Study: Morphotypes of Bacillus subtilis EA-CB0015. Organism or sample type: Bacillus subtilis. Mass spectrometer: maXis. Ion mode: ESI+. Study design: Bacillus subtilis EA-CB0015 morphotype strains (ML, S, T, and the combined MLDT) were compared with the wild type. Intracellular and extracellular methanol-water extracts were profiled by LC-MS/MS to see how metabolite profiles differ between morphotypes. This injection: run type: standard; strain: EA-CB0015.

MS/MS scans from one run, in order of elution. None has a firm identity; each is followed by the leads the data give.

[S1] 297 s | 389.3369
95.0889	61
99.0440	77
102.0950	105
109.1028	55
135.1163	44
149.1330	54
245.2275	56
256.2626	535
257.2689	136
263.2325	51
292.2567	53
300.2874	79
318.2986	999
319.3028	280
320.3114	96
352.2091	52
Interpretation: Fragments with one fitting formula: 149.1330 C11H17+, 109.1028 C8H13+. Formula: undetermined. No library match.

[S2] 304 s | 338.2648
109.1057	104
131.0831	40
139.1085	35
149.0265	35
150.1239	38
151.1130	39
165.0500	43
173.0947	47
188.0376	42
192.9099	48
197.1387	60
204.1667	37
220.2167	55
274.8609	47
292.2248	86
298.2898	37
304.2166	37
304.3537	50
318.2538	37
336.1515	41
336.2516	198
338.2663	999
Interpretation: Tentative composition C18H37NNaO3+. This ion alone may not settle the call.

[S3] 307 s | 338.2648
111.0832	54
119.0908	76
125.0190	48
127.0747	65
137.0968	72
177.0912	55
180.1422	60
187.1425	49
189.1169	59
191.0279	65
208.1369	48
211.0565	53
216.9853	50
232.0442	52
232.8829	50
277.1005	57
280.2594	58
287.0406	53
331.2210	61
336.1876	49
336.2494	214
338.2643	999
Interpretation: Tentative composition C18H37NNaO3+. This ion alone may not settle the call.

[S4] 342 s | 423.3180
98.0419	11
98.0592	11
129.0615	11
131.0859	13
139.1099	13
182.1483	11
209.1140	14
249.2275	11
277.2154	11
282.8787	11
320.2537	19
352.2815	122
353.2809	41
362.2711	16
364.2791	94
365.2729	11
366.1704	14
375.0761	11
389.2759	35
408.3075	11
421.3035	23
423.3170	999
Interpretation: Fragments with one fitting formula: 131.0859 C10H11+. Formula: undetermined. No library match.

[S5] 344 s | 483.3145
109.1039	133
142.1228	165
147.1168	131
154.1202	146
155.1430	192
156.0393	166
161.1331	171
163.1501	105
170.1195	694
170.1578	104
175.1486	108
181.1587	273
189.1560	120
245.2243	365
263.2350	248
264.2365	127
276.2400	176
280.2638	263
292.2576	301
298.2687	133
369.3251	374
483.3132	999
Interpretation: Fragments with one fitting formula: 170.1195 C9H16NO2+, 161.1331 C12H17+. Formula: undetermined. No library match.

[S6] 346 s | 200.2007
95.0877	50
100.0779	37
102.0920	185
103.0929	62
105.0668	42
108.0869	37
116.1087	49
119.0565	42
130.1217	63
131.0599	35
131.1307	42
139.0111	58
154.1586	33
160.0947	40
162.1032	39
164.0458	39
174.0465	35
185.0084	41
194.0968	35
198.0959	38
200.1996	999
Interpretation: C12H26NO+; most likely C12H25NO as [M+H]+. No structure assigned.

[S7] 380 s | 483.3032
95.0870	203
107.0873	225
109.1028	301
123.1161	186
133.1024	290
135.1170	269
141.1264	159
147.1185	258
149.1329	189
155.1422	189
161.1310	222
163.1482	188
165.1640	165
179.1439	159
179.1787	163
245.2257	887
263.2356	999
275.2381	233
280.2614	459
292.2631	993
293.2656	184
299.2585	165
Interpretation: Fragments with one fitting formula: 149.1329 C11H17+, 133.1024 C10H13+, 109.1028 C8H13+, 95.0870 C7H11+. Formula: undetermined. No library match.

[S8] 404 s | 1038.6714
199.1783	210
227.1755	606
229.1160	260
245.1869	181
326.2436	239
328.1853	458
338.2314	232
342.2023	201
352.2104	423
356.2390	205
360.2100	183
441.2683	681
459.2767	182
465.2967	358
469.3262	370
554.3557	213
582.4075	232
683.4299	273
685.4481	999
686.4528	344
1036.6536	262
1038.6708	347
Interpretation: Tentative composition C52H92N7O14+.
Fragment ions: 1038.6708: precursor; 245.1869: C12H25N2O3+; 229.1160: C5H17N4O6+; 227.1755: C12H23N2O2+

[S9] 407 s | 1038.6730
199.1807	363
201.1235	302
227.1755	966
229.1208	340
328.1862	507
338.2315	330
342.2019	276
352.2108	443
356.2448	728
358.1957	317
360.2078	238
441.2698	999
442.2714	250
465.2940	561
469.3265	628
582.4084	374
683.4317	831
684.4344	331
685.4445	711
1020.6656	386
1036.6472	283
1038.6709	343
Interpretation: Tentative composition C52H92N7O14+.
Fragment ions: 1038.6709: precursor; 1020.6656: C52H90N7O13+ loss of H2O; 227.1755: C12H23N2O2+; 201.1235: C9H17N2O3+; 199.1807: C11H23N2O+

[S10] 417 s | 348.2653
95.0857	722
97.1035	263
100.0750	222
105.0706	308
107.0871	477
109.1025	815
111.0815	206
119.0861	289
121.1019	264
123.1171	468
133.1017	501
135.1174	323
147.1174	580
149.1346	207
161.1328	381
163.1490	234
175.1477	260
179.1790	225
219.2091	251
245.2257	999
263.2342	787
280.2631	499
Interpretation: Fragments with one fitting formula: 163.1490 C12H19+, 161.1328 C12H17+, 147.1174 C11H15+, 135.1174 C10H15+, 133.1017 C10H13+, 123.1171 C9H15+, 121.1019 C9H13+, 119.0861 C9H11+, 109.1025 C8H13+, 107.0871 C8H11+, 105.0706 C8H9+, 95.0857 C7H11+. Formula candidates: C20H34N3O2+ (96% of fragment height). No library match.

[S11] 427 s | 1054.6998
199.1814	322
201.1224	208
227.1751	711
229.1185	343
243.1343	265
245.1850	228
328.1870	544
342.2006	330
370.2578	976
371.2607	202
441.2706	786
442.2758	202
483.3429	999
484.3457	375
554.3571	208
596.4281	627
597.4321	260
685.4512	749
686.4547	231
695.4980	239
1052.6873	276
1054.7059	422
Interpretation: [M+H]+ of C53H95N7O14; a weak lead is CCC(C)CCCCCCCCC(O)CC(=O)NC(CCC(=O)O)C(=O)NC(CC(C)C)C(=O)NC(CC(C)C)C(=O)NC(C(=O)NC(CC(=O)O)C(=O)NC(CC(C)C)C(=O)NC(CC(C)C)C(=O)O)C(C)C or something close to it. Class: Carboxylic acids and derivatives.
Fragment ions: 1054.7059: precursor; 227.1751: C12H23N2O2+; 199.1814: C11H23N2O+
Possible structures for C53H95N7O14 [M+H]+ (probability): Gageostatin B, CCC(C)CC(C)CCCCCC(O)CC(=O)NC(CCC(=O)O)C(=O)NC(CC(C)C)C(=O)NC(CC(C)C)C(=O)NC(C(=O)NC(CC(=O)O)C(=O)NC(CC(C)C)C(=O)NC(CC(C)C)C(=O)O)C(C)C, p=10%; CCC(C)CCCCCCCCC(O)CC(=O)NC(CCC(=O)O)C(=O)NC(CC(C)C)C(=O)NC(CC(C)C)C(=O)NC(C(=O)NC(CC(=O)O)C(=O)NC(CC(C)C)C(=O)NC(CC(C)C)C(=O)O)C(C)C, p=9%; CC(C)CCCCCCCCCC(O)CC(=O)NC(CCC(=O)O)C(=O)NC(CC(C)C)C(=O)NC(CC(C)C)C(=O)NC(C(=O)NC(CC(=O)O)C(=O)NC(CC(C)C)C(=O)NC(CC(C)C)C(=O)O)C(C)C, p=8%; not listed, p=73%

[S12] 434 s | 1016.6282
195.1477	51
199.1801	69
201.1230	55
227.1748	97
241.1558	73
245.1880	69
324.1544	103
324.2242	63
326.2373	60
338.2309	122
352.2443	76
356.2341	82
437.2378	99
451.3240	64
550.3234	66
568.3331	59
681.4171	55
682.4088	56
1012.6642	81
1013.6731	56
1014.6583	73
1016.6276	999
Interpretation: Tentative composition C50H87N7NaO13+. This ion alone may not settle the call.
Fragment ions: 1016.6276: precursor; 326.2373: C19H28N5+; 199.1801: C11H23N2O+; 195.1477: C9H20N2NaO+

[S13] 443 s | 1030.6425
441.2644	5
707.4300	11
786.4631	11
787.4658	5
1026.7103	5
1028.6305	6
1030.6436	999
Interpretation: C51H89N7NaO13+; most likely C51H89N7O13 as [M+Na]+. No structure assigned. This scan alone may not settle the call.
Possible structures for C51H89N7O13 [M+Na]+ (probability): CCC(C)C1NC(=O)C(CC(C)C)NC(=O)C(CC(=O)O)NC(=O)C(C(C)C)NC(=O)C(CC(C)C)NC(=O)C(CC(C)C)NC(=O)C(CCC(=O)O)NC(=O)CC(CCCCCCCC(C)C)OC1=O, p=11%; Surfactin A, CC(C)CCCCCCCC1CC(=O)NC(CCC(=O)O)C(=O)NC(CC(C)C)C(=O)NC(CC(C)C)C(=O)NC(C(C)C)C(=O)NC(CC(=O)O)C(=O)NC(CC(C)C)C(=O)NC(CC(C)C)C(=O)O1, p=9%; CCC(C)CCCCCCC1CC(=O)NC(CCC(=O)O)C(=O)NC(CC(C)C)C(=O)NC(CC(C)C)C(=O)NC(C(C)C)C(=O)NC(CC(=O)O)C(=O)NC(CC(C)C)C(=O)NC(CC(C)C)C(=O)O1, p=6%; CCC(C)CCCCCCC1CC(=O)NC(CCC(=O)O)C(=O)NC(CC(C)C)C(=O)NC(CC(C)C)C(=O)NC(C(C)C)C(=O)NC(CC(=O)O)C(=O)NC(CC(C)C)C(=O)NC(C(C)CC)C(=O)O1, p=5%; not listed, p=69%

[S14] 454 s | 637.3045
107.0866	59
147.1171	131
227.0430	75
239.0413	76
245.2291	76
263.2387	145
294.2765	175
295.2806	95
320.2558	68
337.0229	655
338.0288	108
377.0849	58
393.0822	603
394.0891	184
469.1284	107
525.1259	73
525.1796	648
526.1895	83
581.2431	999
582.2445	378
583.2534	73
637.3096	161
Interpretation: Tentative composition C33H51O8P2+.
Fragment ions: 637.3096: precursor; 581.2431: C29H43O8P2+ loss of C4H8; 525.1796: C25H35O8P2+; 263.2387: C18H31O+; 245.2291: C18H29+; 147.1171: C11H15+; 107.0866: C8H11+
Possible structures for C33H50O8P2 [M+H]+ (probability): CC(C)(C)c1ccc(OP2(=O)OCC3(CO2)COP(=O)(Oc2ccc(C(C)(C)C)cc2C(C)(C)C)OC3)c(C(C)(C)C)c1, p=47%; not listed, p=53%

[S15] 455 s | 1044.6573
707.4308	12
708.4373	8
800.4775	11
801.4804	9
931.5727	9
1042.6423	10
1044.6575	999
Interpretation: Likely Surfactin B, CC(C)CCCCCCCCC1CC(=O)NC(CCC(=O)O)C(=O)NC(CC(C)C)C(=O)NC(CC(C)C)C(=O)NC(C(C)C)C(=O)NC(CC(=O)O)C(=O)NC(CC(C)C)C(=O)NC(CC(C)C)C(=O)O1 or a close isomer (C52H91N7O13, [M+Na]+). Class: Peptidomimetics. This scan alone may not settle the call.
Possible structures for C52H91N7O13 [M+Na]+ (probability): Surfactin B, CC(C)CCCCCCCCC1CC(=O)NC(CCC(=O)O)C(=O)NC(CC(C)C)C(=O)NC(CC(C)C)C(=O)NC(C(C)C)C(=O)NC(CC(=O)O)C(=O)NC(CC(C)C)C(=O)NC(CC(C)C)C(=O)O1, p=27%; Surfactin, CCCCCCCCCCCC1CC(=O)NC(CCC(=O)O)C(=O)NC(CC(C)C)C(=O)NC(CC(C)C)C(=O)NC(C(C)C)C(=O)NC(CC(=O)O)C(=O)NC(CC(C)C)C(=O)NC(CC(C)C)C(=O)O1, p=11%; CCC(C)C1NC(=O)C(CC(C)C)NC(=O)C(CC(=O)O)NC(=O)C(C(C)C)NC(=O)C(CC(C)C)NC(=O)C(CC(C)C)NC(=O)C(CCC(=O)O)NC(=O)CC(CCCCCCCCC(C)C)OC1=O, p=9%; CCC(C)CCCCCCCC1CC(=O)NC(CCC(=O)O)C(=O)NC(CC(C)C)C(=O)NC(CC(C)C)C(=O)NC(C(C)C)C(=O)NC(CC(=O)O)C(=O)NC(CC(C)C)C(=O)NC(CC(C)C)C(=O)O1, p=5%; not listed, p=48%

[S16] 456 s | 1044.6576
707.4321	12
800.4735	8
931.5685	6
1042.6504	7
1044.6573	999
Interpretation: Likely Surfactin B, CC(C)CCCCCCCCC1CC(=O)NC(CCC(=O)O)C(=O)NC(CC(C)C)C(=O)NC(CC(C)C)C(=O)NC(C(C)C)C(=O)NC(CC(=O)O)C(=O)NC(CC(C)C)C(=O)NC(CC(C)C)C(=O)O1 or a close isomer (C52H91N7O13, [M+Na]+). Class: Peptidomimetics.
Possible structures for C52H91N7O13 [M+Na]+ (probability): Surfactin B, CC(C)CCCCCCCCC1CC(=O)NC(CCC(=O)O)C(=O)NC(CC(C)C)C(=O)NC(CC(C)C)C(=O)NC(C(C)C)C(=O)NC(CC(=O)O)C(=O)NC(CC(C)C)C(=O)NC(CC(C)C)C(=O)O1, p=36%; Surfactin, CCCCCCCCCCCC1CC(=O)NC(CCC(=O)O)C(=O)NC(CC(C)C)C(=O)NC(CC(C)C)C(=O)NC(C(C)C)C(=O)NC(CC(=O)O)C(=O)NC(CC(C)C)C(=O)NC(CC(C)C)C(=O)O1, p=5%; not listed, p=59%

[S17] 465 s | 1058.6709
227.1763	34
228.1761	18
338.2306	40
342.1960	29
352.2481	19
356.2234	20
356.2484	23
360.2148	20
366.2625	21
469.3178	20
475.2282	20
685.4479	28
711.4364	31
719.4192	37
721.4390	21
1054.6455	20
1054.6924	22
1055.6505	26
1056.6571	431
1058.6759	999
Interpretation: Tentative composition C53H93N7NaO13+.

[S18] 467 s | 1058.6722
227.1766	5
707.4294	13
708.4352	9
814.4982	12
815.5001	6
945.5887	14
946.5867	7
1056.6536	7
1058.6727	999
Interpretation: [M+Na]+ of C53H93N7O13; a weak lead is CCCCCCCCCCCCCC1CC(=O)NC(CCC(=O)O)C(=O)NC(C(C)C)C(=O)NC(CC(C)C)C(=O)NC(C(C)C)C(=O)NC(CC(=O)O)C(=O)NC(CC(C)C)C(=O)NC(CC(C)C)C(=O)O1 or something close to it. Class: Peptidomimetics.

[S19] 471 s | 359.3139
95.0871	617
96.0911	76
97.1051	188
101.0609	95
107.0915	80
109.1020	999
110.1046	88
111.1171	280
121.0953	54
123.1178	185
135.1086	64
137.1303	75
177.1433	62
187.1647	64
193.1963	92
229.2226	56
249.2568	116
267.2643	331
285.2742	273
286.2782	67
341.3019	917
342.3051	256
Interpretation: Probably MG 18:0, C21H42O4, as [M+H]+. This scan alone may not settle the call.
Fragment ions: 249.2568: C18H33+; 193.1963: C14H25+; 123.1178: C9H15+; 111.1171: C8H15+; 109.1020: C8H13+; 101.0609: C5H9O2+; 95.0871: C7H11+

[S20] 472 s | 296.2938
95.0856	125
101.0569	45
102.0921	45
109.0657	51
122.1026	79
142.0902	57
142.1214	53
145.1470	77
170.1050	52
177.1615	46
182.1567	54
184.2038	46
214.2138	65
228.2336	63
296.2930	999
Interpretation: Tentative composition C19H38NO+. This scan alone may not settle the call.

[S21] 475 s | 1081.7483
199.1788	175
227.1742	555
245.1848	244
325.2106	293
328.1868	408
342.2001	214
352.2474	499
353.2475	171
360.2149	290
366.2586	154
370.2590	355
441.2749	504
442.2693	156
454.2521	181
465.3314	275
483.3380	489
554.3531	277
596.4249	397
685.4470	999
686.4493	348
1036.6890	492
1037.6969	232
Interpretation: Tentative composition C55H101N8O13+.
Fragment ions: 1037.6969: C52H93N8O13+ loss of C3H8; 1036.6890: C53H94N7O13+ loss of C2H7N; 366.2586: C16H36N3O6+

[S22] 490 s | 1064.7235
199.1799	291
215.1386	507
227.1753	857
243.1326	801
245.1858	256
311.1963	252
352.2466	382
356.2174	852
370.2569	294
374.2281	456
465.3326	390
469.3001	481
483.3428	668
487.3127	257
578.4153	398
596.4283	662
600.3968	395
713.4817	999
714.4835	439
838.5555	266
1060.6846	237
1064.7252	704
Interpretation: C55H98N7O13+; most likely C55H97N7O13 as [M+H]+. No structure assigned. Class: Peptidomimetics. This scan alone may not settle the call.
Fragment ions: 1064.7252: precursor; 245.1858: C12H25N2O3+; 227.1753: C12H23N2O2+; 215.1386: C10H19N2O3+
